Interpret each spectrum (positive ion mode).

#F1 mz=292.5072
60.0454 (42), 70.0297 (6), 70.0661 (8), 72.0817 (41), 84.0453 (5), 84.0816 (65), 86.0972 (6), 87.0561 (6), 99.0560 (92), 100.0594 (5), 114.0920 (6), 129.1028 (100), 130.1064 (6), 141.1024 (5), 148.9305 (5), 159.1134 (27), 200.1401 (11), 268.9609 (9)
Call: Fragments with one fitting formula: 87.0561 C3H7N2O+, 86.0972 C5H12N+, 84.0816 C5H10N+, 72.0817 C4H10N+, 70.0661 C4H8N+, 70.0297 C3H4NO+, 60.0454 C2H6NO+. Often a marker: 84.0816 (lysine or pipecolate immonium); isomers are possible. Formula: undetermined. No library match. RT = 6.9 min

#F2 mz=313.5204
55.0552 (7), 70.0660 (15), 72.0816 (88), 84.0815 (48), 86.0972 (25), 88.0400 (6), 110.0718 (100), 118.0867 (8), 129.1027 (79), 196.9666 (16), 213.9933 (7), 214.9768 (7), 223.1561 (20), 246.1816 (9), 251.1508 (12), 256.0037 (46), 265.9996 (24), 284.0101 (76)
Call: Fragments with one fitting formula: 110.0718 C5H8N3+, 88.0400 C3H6NO2+, 86.0972 C5H12N+, 84.0815 C5H10N+, 72.0816 C4H10N+, 70.0660 C4H8N+, 55.0552 C4H7+. Often a marker: 110.0718 (histidine immonium), 86.0972 (leucine or isoleucine immonium), 84.0815 (lysine or pipecolate immonium); isomers are possible. Formula: undetermined. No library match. RT = 6.9 min

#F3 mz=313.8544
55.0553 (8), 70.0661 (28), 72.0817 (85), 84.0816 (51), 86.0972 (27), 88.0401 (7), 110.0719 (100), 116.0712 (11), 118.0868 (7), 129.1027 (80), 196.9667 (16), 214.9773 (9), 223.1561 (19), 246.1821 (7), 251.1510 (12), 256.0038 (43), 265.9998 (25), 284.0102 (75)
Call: Fragments with one fitting formula: 110.0719 C5H8N3+, 88.0401 C3H6NO2+, 86.0972 C5H12N+, 84.0816 C5H10N+, 72.0817 C4H10N+, 70.0661 C4H8N+, 55.0553 C4H7+. Often a marker: 110.0719 (histidine immonium), 86.0972 (leucine or isoleucine immonium), 84.0816 (lysine or pipecolate immonium); isomers are possible. Formula: undetermined. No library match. RT = 6.9 min

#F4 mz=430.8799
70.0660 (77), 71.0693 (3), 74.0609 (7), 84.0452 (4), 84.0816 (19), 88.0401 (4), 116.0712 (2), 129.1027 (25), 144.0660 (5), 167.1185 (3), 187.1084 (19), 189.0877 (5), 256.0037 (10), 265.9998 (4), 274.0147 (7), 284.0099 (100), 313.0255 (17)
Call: Fragments with one fitting formula: 84.0816 C5H10N+, 74.0609 C3H8NO+, 70.0660 C4H8N+. Often a marker: 84.0816 (lysine or pipecolate immonium), 70.0660 (proline immonium); isomers are possible. Formula: undetermined. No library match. RT = 7.0 min

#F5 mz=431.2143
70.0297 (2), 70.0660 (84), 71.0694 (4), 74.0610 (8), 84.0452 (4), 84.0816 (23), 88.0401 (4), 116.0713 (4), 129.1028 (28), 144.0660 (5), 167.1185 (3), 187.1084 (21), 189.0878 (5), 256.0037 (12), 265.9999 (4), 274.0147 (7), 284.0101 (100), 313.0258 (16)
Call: Tentative composition C18H31N4O8+. The call may need more than this one scan. RT = 7.0 min.
Fragment ions: 70.0660 C4H8N+; 74.0610 C3H8NO+; 84.0452 C4H6NO+; 84.0816 C5H10N+; 88.0401 C3H6NO2+; 129.1028 C6H13N2O+; 144.0660 C6H10NO3+; 187.1084 C8H15N2O3+; 189.0878 C7H13N2O4+

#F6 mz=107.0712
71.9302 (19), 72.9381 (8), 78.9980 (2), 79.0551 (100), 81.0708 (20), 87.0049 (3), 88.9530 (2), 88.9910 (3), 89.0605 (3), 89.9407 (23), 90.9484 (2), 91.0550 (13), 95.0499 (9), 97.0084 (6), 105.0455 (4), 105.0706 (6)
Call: Formula: undetermined. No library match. RT = 7.0 min

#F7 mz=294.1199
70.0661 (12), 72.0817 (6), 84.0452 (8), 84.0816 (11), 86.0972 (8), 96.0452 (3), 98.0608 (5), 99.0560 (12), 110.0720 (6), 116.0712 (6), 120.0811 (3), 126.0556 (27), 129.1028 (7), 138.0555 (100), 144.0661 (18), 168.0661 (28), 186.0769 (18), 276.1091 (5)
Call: [M+H]+ of C11H19NO8; probably N-Acetylmuramic Acid, CC(=O)NC1C(O)OC(CO)C(O)C1OC(C)C(=O)O or a near isomer. RT = 7.0 min.
Fragment ions: 70.0661 C4H8N+; 72.0817 C4H10N+; 84.0452 C4H6NO+; 84.0816 C5H10N+; 86.0972 C5H12N+; 98.0608 C5H8NO+; 116.0712 C5H10NO2+; 126.0556 C6H8NO2+; 138.0555 C7H8NO2+; 144.0661 C6H10NO3+; 168.0661 C8H10NO3+; 186.0769 C8H12NO4+; 276.1091 C11H18NO7+
Candidates for C11H19NO8 [M+H]+, with the chance of each: N-Acetylmuramic Acid, CC(=O)NC1C(O)OC(CO)C(O)C1OC(C)C(=O)O (62%); something else (38%)

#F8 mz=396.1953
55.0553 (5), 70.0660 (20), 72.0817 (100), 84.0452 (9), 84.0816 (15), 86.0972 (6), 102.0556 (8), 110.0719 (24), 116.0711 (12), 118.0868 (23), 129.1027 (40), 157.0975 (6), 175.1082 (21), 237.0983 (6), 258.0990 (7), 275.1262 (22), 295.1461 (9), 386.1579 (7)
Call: Fragments with one fitting formula: 118.0868 C5H12NO2+, 116.0711 C5H10NO2+, 110.0719 C5H8N3+, 102.0556 C4H8NO2+, 86.0972 C5H12N+, 84.0816 C5H10N+, 84.0452 C4H6NO+, 72.0817 C4H10N+, 70.0660 C4H8N+, 55.0553 C4H7+. Often a marker: 110.0719 (histidine immonium), 84.0816 (lysine or pipecolate immonium), 70.0660 (proline immonium); isomers are possible. Formula: undetermined. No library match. RT = 7.1 min

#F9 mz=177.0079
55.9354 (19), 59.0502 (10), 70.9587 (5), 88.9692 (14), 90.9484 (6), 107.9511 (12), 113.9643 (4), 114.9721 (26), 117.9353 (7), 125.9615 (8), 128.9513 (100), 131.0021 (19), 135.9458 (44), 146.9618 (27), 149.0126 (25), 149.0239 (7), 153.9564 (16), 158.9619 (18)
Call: Likely inorganic or metal-containing ion. RT = 7.1 min

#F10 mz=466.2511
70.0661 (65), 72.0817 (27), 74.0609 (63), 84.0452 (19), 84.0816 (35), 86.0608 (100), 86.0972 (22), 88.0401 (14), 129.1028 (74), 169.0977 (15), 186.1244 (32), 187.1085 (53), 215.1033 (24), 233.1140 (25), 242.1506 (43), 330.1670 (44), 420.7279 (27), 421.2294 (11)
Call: Mass differences fit CH3NO to 421.2294. Fragments with one fitting formula: 88.0401 C3H6NO2+, 86.0972 C5H12N+, 86.0608 C4H8NO+, 84.0816 C5H10N+, 84.0452 C4H6NO+, 74.0609 C3H8NO+, 72.0817 C4H10N+, 70.0661 C4H8N+. Often a marker: 86.0972 (leucine or isoleucine immonium), 84.0816 (lysine or pipecolate immonium), 84.0452 (glutamate or glutamine fragment); isomers are possible. Formula: undetermined. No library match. RT = 7.1 min

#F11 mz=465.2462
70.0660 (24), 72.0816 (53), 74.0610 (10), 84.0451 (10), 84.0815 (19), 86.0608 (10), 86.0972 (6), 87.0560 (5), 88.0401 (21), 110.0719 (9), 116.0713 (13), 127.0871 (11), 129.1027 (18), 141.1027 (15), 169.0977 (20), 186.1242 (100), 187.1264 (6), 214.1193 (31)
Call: Formula candidates: C21H33N6O6+ 0.82. If right, neutral C21H32N6O6, [M+H]+. Assuming C21H33N6O6+: fragment formulas: 214.1193 C9H16N3O3+, 186.1242 C8H16N3O2+, 169.0977 C8H13N2O2+, 141.1027 C7H13N2O+, 129.1027 C6H13N2O+, 127.0871 C6H11N2O+, 116.0713 C5H10NO2+, 110.0719 C5H8N3+, 88.0401 C3H6NO2+, 87.0560 C3H7N2O+, 86.0972 C5H12N+, 86.0608 C4H8NO+, 84.0815 C5H10N+, 84.0451 C4H6NO+, 74.0610 C3H8NO+, 72.0816 C4H10N+, 70.0660 C4H8N+. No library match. RT = 7.1 min

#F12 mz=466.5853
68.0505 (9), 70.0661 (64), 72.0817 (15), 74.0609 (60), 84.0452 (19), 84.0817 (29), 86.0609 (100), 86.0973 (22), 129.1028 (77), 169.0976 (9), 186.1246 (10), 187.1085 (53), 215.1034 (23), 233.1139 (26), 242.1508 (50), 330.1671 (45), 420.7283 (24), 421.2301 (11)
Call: Fragments with one fitting formula: 86.0973 C5H12N+, 86.0609 C4H8NO+, 84.0817 C5H10N+, 84.0452 C4H6NO+, 74.0609 C3H8NO+, 72.0817 C4H10N+, 70.0661 C4H8N+, 68.0505 C4H6N+. Often a marker: 86.0973 (leucine or isoleucine immonium), 84.0817 (lysine or pipecolate immonium), 84.0452 (glutamate or glutamine fragment); isomers are possible. Formula: undetermined. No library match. RT = 7.2 min

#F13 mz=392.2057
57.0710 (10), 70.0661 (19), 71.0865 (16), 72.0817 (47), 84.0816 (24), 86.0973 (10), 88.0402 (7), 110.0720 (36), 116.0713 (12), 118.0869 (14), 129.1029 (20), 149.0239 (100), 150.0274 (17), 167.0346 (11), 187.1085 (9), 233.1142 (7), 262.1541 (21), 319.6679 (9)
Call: Fragments with one fitting formula: 118.0869 C5H12NO2+, 116.0713 C5H10NO2+, 110.0720 C5H8N3+, 88.0402 C3H6NO2+, 86.0973 C5H12N+, 84.0816 C5H10N+, 72.0817 C4H10N+, 71.0865 C5H11+, 70.0661 C4H8N+, 57.0710 C4H9+. Often a marker: 110.0720 (histidine immonium), 84.0816 (lysine or pipecolate immonium), 70.0661 (proline immonium); isomers are possible. Formula: undetermined. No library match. RT = 7.2 min

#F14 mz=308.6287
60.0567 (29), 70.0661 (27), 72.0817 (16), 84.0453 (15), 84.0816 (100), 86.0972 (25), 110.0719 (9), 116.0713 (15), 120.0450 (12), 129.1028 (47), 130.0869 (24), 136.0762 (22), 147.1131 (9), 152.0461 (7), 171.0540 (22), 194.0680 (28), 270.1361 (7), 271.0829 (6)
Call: Fragments with one fitting formula: 86.0972 C5H12N+, 84.0816 C5H10N+, 84.0453 C4H6NO+, 72.0817 C4H10N+, 70.0661 C4H8N+. Often a marker: 86.0972 (leucine or isoleucine immonium), 84.0816 (lysine or pipecolate immonium), 70.0661 (proline immonium); isomers are possible. Formula: undetermined. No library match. RT = 7.2 min

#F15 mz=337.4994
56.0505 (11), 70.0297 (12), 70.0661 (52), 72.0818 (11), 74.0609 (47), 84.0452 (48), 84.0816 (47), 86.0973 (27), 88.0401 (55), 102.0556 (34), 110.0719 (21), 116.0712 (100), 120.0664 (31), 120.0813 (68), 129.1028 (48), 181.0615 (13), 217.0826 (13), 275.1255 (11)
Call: Fragments with one fitting formula: 120.0813 C8H10N+, 120.0664 C4H10NO3+, 116.0712 C5H10NO2+, 110.0719 C5H8N3+, 102.0556 C4H8NO2+, 88.0401 C3H6NO2+, 86.0973 C5H12N+, 84.0816 C5H10N+, 84.0452 C4H6NO+, 74.0609 C3H8NO+, 72.0818 C4H10N+, 70.0661 C4H8N+, 70.0297 C3H4NO+, 56.0505 C3H6N+. Often a marker: 120.0813 (phenylalanine immonium), 110.0719 (histidine immonium), 86.0973 (leucine or isoleucine immonium); isomers are possible. Formula: undetermined. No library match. RT = 7.2 min

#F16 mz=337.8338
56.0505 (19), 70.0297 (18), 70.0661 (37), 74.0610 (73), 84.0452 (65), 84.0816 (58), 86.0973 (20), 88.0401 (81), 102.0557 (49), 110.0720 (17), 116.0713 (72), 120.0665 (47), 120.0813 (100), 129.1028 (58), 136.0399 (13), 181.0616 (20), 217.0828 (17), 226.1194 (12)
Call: Fragments with one fitting formula: 120.0813 C8H10N+, 120.0665 C4H10NO3+, 116.0713 C5H10NO2+, 110.0720 C5H8N3+, 102.0557 C4H8NO2+, 88.0401 C3H6NO2+, 86.0973 C5H12N+, 84.0816 C5H10N+, 84.0452 C4H6NO+, 74.0610 C3H8NO+, 70.0661 C4H8N+, 70.0297 C3H4NO+, 56.0505 C3H6N+. Often a marker: 120.0813 (phenylalanine immonium), 110.0720 (histidine immonium), 86.0973 (leucine or isoleucine immonium); isomers are possible. Formula: undetermined. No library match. RT = 7.2 min

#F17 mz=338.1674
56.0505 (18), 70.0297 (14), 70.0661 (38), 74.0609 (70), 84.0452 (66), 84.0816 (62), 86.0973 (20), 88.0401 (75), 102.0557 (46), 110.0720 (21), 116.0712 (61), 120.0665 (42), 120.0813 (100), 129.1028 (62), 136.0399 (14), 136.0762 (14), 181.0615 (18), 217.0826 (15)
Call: Fragments with one fitting formula: 120.0813 C8H10N+, 120.0665 C4H10NO3+, 116.0712 C5H10NO2+, 110.0720 C5H8N3+, 102.0557 C4H8NO2+, 88.0401 C3H6NO2+, 86.0973 C5H12N+, 84.0816 C5H10N+, 84.0452 C4H6NO+, 74.0609 C3H8NO+, 70.0661 C4H8N+, 70.0297 C3H4NO+, 56.0505 C3H6N+. Often a marker: 120.0813 (phenylalanine immonium), 110.0720 (histidine immonium), 86.0973 (leucine or isoleucine immonium); isomers are possible. Formula: undetermined. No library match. RT = 7.3 min

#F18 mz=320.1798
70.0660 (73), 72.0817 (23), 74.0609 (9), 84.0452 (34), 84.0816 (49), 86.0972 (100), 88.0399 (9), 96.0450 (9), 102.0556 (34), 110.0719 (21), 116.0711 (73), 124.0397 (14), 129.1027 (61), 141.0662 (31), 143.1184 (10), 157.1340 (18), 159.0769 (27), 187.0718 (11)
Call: Fragments with one fitting formula: 116.0711 C5H10NO2+, 110.0719 C5H8N3+, 102.0556 C4H8NO2+, 96.0450 C5H6NO+, 88.0399 C3H6NO2+, 86.0972 C5H12N+, 84.0816 C5H10N+, 84.0452 C4H6NO+, 74.0609 C3H8NO+, 72.0817 C4H10N+, 70.0660 C4H8N+. Often a marker: 110.0719 (histidine immonium), 86.0972 (leucine or isoleucine immonium), 84.0816 (lysine or pipecolate immonium); isomers are possible. Formula: undetermined. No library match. RT = 7.3 min

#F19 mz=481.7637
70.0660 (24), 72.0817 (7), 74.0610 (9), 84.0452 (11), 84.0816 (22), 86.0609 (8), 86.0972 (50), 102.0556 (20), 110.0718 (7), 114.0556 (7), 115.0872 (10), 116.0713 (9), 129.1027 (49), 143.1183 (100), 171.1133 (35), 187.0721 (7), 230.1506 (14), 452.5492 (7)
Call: Fragments with one fitting formula: 116.0713 C5H10NO2+, 115.0872 C5H11N2O+, 114.0556 C5H8NO2+, 110.0718 C5H8N3+, 102.0556 C4H8NO2+, 86.0972 C5H12N+, 86.0609 C4H8NO+, 84.0816 C5H10N+, 84.0452 C4H6NO+, 74.0610 C3H8NO+, 72.0817 C4H10N+, 70.0660 C4H8N+. Often a marker: 86.0972 (leucine or isoleucine immonium), 84.0816 (lysine or pipecolate immonium), 70.0660 (proline immonium); isomers are possible. Formula: undetermined. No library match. RT = 7.3 min

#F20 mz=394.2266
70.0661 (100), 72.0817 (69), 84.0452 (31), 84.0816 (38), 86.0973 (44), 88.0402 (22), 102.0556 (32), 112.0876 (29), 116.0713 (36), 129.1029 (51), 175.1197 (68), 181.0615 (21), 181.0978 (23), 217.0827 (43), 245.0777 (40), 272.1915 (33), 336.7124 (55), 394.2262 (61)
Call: Fragments with one fitting formula: 116.0713 C5H10NO2+, 112.0876 C5H10N3+, 102.0556 C4H8NO2+, 88.0402 C3H6NO2+, 86.0973 C5H12N+, 84.0816 C5H10N+, 84.0452 C4H6NO+, 72.0817 C4H10N+, 70.0661 C4H8N+. Often a marker: 86.0973 (leucine or isoleucine immonium), 84.0816 (lysine or pipecolate immonium), 84.0452 (glutamate or glutamine fragment); isomers are possible. Formula: undetermined. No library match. RT = 7.3 min

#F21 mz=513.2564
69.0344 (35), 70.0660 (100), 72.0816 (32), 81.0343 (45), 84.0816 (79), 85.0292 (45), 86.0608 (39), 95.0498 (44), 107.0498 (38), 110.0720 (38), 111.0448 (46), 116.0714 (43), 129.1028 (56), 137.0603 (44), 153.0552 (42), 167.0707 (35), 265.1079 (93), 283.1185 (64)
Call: Fragments with one fitting formula: 116.0714 C5H10NO2+, 111.0448 C6H7O2+, 110.0720 C5H8N3+, 107.0498 C7H7O+, 95.0498 C6H7O+, 86.0608 C4H8NO+, 85.0292 C4H5O2+, 84.0816 C5H10N+, 81.0343 C5H5O+, 72.0816 C4H10N+, 70.0660 C4H8N+, 69.0344 C4H5O+. Often a marker: 110.0720 (histidine immonium), 84.0816 (lysine or pipecolate immonium), 70.0660 (proline immonium); isomers are possible. Formula candidates: C23H37N4O9+ 0.11. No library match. RT = 7.3 min

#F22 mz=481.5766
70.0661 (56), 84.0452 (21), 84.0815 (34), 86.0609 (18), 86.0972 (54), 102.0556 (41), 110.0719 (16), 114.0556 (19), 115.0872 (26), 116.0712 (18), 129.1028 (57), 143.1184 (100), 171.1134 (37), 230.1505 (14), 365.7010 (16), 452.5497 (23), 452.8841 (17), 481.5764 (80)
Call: Fragments with one fitting formula: 116.0712 C5H10NO2+, 115.0872 C5H11N2O+, 114.0556 C5H8NO2+, 110.0719 C5H8N3+, 102.0556 C4H8NO2+, 86.0972 C5H12N+, 86.0609 C4H8NO+, 84.0815 C5H10N+, 84.0452 C4H6NO+, 70.0661 C4H8N+. Often a marker: 110.0719 (histidine immonium), 86.0972 (leucine or isoleucine immonium), 84.0815 (lysine or pipecolate immonium); isomers are possible. Formula: undetermined. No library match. RT = 7.3 min

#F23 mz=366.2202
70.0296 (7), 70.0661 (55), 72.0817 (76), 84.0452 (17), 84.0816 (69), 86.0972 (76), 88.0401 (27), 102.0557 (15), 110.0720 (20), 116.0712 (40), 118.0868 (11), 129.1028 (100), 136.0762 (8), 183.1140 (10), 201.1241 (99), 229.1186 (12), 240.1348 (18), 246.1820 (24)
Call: Fragments with one fitting formula: 118.0868 C5H12NO2+, 116.0712 C5H10NO2+, 102.0557 C4H8NO2+, 88.0401 C3H6NO2+, 86.0972 C5H12N+, 84.0816 C5H10N+, 84.0452 C4H6NO+, 72.0817 C4H10N+, 70.0661 C4H8N+, 70.0296 C3H4NO+. Often a marker: 86.0972 (leucine or isoleucine immonium), 84.0816 (lysine or pipecolate immonium), 84.0452 (glutamate or glutamine fragment); isomers are possible. Formula: undetermined. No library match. RT = 7.4 min

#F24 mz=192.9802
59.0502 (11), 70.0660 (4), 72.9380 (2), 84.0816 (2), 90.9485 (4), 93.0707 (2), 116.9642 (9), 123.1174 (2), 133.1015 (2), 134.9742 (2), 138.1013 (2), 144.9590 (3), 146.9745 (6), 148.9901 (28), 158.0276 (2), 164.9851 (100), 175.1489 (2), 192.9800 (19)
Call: Likely inorganic or metal-containing ion. RT = 7.4 min

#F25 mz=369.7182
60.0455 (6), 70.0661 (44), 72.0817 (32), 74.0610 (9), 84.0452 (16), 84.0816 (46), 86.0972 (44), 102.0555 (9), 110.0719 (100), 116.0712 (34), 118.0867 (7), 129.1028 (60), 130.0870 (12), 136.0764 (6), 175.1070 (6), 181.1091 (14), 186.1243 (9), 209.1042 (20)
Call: Fragments with one fitting formula: 130.0870 C6H12NO2+, 118.0867 C5H12NO2+, 116.0712 C5H10NO2+, 110.0719 C5H8N3+, 102.0555 C4H8NO2+, 86.0972 C5H12N+, 84.0816 C5H10N+, 84.0452 C4H6NO+, 74.0610 C3H8NO+, 72.0817 C4H10N+, 70.0661 C4H8N+, 60.0455 C2H6NO+. Often a marker: 110.0719 (histidine immonium), 86.0972 (leucine or isoleucine immonium), 84.0816 (lysine or pipecolate immonium); isomers are possible. Formula: undetermined. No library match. RT = 7.4 min

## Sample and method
Organism: Mus musculus
Instrument: Q-Exactive
Study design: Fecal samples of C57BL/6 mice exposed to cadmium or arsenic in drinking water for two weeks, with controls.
Run details: medium: drinking water; time: 2 weeks exposure; strain: C57BL/6; material: feces; method: nanoLC Q-Exactive positive DDA
Project: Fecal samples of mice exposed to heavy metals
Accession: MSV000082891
